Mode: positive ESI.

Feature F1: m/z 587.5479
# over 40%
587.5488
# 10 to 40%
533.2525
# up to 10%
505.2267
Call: Ion formula C36H72N2NaO2+; adduct and structure open. Another ion of the same compound would help confirm this. tR 533 s.

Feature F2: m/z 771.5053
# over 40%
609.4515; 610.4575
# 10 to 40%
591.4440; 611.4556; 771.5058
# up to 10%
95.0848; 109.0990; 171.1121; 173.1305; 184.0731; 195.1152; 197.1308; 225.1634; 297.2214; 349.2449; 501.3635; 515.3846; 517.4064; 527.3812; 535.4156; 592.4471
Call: Precursor loses C6H10O5 to 609.4515, C6H12O6 to 591.4440. tR 477 s.

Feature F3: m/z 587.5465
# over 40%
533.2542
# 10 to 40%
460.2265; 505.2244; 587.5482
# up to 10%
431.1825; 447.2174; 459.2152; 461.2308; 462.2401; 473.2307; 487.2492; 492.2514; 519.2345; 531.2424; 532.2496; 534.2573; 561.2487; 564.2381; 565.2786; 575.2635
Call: Ion formula C36H72N2NaO2+; adduct and structure open. Another ion of the same compound would help confirm this. Some main peaks are unassigned, so the spectrum may be mixed. tR 526 s.

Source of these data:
Source given for the study: food metagenome
Instrument: maXis
Method: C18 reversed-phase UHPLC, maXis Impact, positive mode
Extract: ethanol
Material: Black tea
Data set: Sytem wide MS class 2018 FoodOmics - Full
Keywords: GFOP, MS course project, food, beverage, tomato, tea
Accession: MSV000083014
